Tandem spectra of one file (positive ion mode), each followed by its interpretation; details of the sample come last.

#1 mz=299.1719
strong (>30%): 69.0338 [C4H5O+] 111.0442 [C6H7O2+] 101.0598 [C5H9O2+] 129.0548 [C6H9O3+] 83.0493 [C5H7O+] 152.0569
medium (5-30%): 87.0441 [C4H7O2+] 81.0336 [C5H5O+] 85.0285 [C4H5O2+] 253.1547 173.0381 143.0705 [C7H11O3+] 113.0598 [C6H9O2+] 59.0496 [C3H7O+] 205.1072 [C9H17O5+ (C3H10O3 lost)] 209.1287 136.0621 57.0340 [C3H5O+]
Call: Tentative composition C12H27O8+. Estimated probability 0.78. Elutes at 0.4 min.

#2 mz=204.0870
strong (>30%): 157.0794 130.0501 [C5H8NO3+ (C3H6O2 lost)] 158.0817 [C7H12NO3+ (CH2O2 lost)] 204.0883 [precursor]
medium (5-30%): 144.0657 [C6H10NO3+ (C2H4O2 lost)] 99.0917 159.0751 148.0606 [C5H10NO4+ (C3H4O lost)] 84.0445 [C4H6NO+] 102.0550 [C4H8NO2+] 158.1175 98.0600 [C5H8NO+] 162.0548 159.0847
weak (<5%): 186.0587 129.0482 96.0444 116.0708
Call: C8H14NO5+; most likely C8H13NO5 as [M+H]+. No structure assigned. Class: Carboxylic acids and derivatives. Estimated probability 0.81. Elutes at 0.5 min.
Ranked candidates for C8H13NO5 [M+H]+: 0.09 2-(2-oxopropylamino)pentanedioic acid, CC(=O)CNC(CCC(=O)O)C(=O)O; 0.09 4-acetamido-5-methoxy-5-oxopentanoic acid, COC(=O)C(CCC(=O)O)NC(C)=O; 0.05 2-(propanoylamino)pentanedioic acid, CCC(=O)NC(CCC(=O)O)C(=O)O; 0.77 other

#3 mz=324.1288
strong (>30%): 145.0497 [C6H9O4+] 99.0441 [C5H7O2+] 111.0442 [C6H7O2+] 69.0338 [C4H5O+] 127.0392 [C6H7O3+]
medium (5-30%): 83.0492 [C5H7O+] 146.0925 85.0285 [C4H5O2+] 81.0336 [C5H5O+] 120.0446 117.0547 [C5H9O3+] 84.0809 70.0654 101.0598 [C5H9O2+] 97.0284 [C5H5O2+] 146.0530 55.0547 [C4H7+] 130.1091
Call: C12H22NO9+; most likely C12H18O9 as [M+NH4]+. No structure assigned. This scan alone may not settle the call. Estimated probability 0.83. Elutes at 0.5 min.

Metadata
Species: Homo sapiens
Acquired on: Q Exactive
Study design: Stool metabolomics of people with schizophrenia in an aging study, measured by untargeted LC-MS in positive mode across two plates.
Material: stool
Method: positive mode, Q Exactive
Clinical group: schizophrenia
Dataset: Schizophrenia and aging study
